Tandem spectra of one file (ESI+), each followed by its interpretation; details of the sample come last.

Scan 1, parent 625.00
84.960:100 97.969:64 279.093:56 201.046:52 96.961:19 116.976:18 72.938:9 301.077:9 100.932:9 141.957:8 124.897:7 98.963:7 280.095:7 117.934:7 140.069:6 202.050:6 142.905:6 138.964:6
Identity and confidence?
Likely inorganic or metal-containing ion. (p = 0.80). Eluted at 0.2 min.

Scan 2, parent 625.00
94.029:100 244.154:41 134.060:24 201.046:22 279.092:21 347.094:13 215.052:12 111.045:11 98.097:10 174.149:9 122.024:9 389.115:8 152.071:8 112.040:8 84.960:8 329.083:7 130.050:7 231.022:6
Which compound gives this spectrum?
Likely inorganic or metal-containing ion. This scan alone may not settle the call. (p = 0.78). Eluted at 0.7 min.

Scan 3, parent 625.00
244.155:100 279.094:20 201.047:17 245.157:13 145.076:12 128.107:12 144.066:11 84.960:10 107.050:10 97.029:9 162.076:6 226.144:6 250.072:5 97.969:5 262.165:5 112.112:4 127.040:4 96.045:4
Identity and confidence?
Likely inorganic or metal-containing ion. This scan alone may not settle the call. (p = 0.78). Eluted at 1.9 min.

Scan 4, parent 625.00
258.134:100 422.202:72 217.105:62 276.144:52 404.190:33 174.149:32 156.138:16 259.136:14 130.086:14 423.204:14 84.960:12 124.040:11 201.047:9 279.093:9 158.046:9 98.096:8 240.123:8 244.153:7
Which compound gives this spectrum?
Likely inorganic or metal-containing ion. This scan alone may not settle the call. (p = 0.78). Eluted at 2.5 min.

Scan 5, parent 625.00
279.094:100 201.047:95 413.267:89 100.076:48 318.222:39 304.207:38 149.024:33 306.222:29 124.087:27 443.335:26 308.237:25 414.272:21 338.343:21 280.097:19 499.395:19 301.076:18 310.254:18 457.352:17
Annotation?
Likely siloxane background ion. This scan alone may not settle the call. (p = 0.93). Eluted at 12.8 min.

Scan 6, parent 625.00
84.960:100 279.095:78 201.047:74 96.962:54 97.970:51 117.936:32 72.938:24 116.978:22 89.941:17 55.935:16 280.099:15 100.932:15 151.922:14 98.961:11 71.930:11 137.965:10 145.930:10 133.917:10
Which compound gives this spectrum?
Likely inorganic or metal-containing ion. (p = 0.80). Eluted at 17.3 min.

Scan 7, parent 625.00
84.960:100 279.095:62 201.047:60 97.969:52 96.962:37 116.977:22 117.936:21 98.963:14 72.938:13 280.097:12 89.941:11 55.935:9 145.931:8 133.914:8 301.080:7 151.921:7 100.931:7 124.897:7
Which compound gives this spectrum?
Likely inorganic or metal-containing ion. (p = 0.80). Eluted at 17.9 min.

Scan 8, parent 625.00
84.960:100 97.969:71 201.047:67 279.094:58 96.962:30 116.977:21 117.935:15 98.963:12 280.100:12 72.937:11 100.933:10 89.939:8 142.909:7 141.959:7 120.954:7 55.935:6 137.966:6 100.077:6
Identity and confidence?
Likely inorganic or metal-containing ion. (p = 0.80). Eluted at 18.4 min.

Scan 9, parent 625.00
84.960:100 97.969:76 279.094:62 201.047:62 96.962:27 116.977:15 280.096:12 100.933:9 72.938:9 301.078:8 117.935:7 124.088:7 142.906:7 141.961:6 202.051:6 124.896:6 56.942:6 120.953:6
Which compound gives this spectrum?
Likely inorganic or metal-containing ion. (p = 0.80). Eluted at 19.6 min.

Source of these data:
Source given for the study: cover crops
Preparation in this study: Root exudates from hydroponic cultures; Acquity UPLC (T3 column) with Xevo G2-XS Q-TOF, positive mode, DIA acquisition.
Material: root exudate
Method: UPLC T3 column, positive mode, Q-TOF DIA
Setting: hydroponic
Study: CoverCrop RootExudates LCMS/MS DIA
Accession: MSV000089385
